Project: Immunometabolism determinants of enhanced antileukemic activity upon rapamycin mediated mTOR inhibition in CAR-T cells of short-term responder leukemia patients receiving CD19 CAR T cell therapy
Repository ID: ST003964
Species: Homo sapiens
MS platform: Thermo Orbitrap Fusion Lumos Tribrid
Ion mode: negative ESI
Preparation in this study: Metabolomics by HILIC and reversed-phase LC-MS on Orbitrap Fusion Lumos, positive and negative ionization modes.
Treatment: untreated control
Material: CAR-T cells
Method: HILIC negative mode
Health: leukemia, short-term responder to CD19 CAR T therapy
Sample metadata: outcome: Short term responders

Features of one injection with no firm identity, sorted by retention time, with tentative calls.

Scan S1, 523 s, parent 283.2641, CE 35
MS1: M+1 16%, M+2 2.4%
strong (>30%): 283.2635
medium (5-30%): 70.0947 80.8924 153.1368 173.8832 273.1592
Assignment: Ion formula probably C18H35O2-.

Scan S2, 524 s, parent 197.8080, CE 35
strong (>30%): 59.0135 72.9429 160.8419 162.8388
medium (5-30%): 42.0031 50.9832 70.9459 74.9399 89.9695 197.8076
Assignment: Reads as inorganic or metal-containing ion.

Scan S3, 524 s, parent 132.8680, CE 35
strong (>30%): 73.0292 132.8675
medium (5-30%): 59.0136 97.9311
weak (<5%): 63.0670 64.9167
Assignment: Unknown.

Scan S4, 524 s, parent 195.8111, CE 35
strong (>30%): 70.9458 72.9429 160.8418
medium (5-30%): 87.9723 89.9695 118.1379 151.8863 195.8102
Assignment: Reads as inorganic or metal-containing ion.

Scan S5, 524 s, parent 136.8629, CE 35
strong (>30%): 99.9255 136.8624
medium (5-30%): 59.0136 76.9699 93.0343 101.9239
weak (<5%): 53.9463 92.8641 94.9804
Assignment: Reads as inorganic or metal-containing ion. The spectrum may be mixed.

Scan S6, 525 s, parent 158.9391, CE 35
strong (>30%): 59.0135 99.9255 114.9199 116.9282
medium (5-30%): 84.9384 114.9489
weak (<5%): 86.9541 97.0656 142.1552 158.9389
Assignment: Reads as inorganic or metal-containing ion. The spectrum may be mixed.

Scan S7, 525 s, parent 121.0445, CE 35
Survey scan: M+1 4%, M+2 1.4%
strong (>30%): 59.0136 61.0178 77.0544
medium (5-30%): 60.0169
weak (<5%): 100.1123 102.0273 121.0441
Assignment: Mass differences fit CO2 to 77.0544.

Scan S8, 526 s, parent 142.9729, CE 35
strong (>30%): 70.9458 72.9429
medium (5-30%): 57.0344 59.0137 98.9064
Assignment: Reads as inorganic or metal-containing ion. A better scan would help confirm this.

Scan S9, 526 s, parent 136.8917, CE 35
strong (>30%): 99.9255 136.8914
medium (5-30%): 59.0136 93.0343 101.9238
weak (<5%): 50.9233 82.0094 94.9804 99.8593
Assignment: Reads as inorganic or metal-containing ion. A better scan would help confirm this.

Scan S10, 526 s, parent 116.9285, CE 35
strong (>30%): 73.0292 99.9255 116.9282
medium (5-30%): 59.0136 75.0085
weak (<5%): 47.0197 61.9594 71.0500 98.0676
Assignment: Unassigned.

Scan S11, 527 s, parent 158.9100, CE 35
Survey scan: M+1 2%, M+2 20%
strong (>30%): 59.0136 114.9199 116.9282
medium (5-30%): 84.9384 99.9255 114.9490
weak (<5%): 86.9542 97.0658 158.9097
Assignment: Reads as inorganic or metal-containing ion.

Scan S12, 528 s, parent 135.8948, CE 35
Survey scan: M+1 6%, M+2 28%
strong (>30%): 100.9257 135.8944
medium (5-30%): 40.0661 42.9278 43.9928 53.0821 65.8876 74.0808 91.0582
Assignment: Reads as inorganic or metal-containing ion. A better scan would help confirm this.

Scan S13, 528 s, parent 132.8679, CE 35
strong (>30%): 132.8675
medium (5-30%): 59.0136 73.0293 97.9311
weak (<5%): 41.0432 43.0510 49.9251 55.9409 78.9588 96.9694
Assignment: Unknown.

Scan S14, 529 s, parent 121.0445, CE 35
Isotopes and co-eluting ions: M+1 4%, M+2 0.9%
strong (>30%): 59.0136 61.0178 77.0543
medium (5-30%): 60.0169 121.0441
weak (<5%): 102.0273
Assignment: Mass differences fit CO2 to 77.0543.

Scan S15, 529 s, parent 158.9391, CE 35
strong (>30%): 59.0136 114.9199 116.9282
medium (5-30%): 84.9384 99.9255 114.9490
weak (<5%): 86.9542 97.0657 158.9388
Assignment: Reads as inorganic or metal-containing ion. The spectrum may be mixed.

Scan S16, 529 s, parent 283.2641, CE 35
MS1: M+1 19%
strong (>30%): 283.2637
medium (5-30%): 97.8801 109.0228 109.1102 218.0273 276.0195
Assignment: Ion formula probably C18H35O2-.

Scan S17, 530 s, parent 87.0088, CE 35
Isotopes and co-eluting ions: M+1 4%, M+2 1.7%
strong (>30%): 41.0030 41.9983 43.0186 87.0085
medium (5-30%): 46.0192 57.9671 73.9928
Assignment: Composition C3H3O3-; not identified further. A better scan would help confirm this.
Peak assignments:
  41.0030: C2HO- (loss of CH2O2)
  43.0186: C2H3O- (loss of CO2)
  87.0085: C3H3O3- precursor

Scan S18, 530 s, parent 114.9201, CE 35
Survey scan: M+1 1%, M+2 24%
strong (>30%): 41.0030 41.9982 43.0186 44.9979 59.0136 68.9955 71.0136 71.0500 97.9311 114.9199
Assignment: No confident match or formula.

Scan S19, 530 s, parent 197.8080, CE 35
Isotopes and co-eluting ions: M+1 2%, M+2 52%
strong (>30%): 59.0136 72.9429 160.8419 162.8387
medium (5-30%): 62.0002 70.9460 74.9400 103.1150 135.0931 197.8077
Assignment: Reads as inorganic or metal-containing ion.

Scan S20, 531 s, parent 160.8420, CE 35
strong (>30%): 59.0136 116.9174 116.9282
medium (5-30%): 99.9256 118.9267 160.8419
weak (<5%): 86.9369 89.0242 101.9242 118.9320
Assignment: Reads as inorganic or metal-containing ion. The spectrum may be mixed.

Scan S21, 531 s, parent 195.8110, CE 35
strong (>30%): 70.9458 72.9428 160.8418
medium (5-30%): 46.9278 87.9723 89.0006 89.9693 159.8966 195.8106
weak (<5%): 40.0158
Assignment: Reads as inorganic or metal-containing ion.

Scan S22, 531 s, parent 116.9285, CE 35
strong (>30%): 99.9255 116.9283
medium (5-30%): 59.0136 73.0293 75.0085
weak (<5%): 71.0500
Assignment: No confident match or formula.

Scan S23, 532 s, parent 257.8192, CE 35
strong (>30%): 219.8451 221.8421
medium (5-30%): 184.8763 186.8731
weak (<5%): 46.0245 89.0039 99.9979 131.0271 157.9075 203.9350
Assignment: Reads as inorganic or metal-containing ion.

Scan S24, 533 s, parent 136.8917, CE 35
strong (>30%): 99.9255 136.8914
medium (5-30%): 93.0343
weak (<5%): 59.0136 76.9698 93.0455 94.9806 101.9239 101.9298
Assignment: Reads as inorganic or metal-containing ion. A better scan would help confirm this.

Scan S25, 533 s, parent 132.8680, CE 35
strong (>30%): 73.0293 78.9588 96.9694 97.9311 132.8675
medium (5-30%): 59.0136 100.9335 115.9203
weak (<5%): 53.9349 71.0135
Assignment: No confident match or formula. The spectrum may be mixed.

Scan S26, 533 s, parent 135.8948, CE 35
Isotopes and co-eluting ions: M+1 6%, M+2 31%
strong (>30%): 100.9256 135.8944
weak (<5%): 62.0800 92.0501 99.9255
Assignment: Reads as inorganic or metal-containing ion. A better scan would help confirm this.

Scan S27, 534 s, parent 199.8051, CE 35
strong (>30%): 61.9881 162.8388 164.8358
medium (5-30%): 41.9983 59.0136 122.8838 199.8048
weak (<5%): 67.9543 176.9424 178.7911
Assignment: Reads as inorganic or metal-containing ion.

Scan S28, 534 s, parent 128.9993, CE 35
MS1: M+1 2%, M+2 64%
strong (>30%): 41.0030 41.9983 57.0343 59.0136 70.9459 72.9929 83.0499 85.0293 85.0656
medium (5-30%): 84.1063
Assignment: Small ions: 57.0343 C3H5O-.

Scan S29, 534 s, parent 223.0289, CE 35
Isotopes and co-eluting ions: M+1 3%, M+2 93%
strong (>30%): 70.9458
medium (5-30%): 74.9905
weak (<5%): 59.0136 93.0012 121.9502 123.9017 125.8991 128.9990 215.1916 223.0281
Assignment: Reads as inorganic or metal-containing ion. A better scan would help confirm this.

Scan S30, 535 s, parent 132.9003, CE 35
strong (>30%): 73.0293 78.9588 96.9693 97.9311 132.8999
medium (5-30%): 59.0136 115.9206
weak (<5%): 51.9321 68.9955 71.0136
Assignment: Not annotated. The spectrum may be mixed.
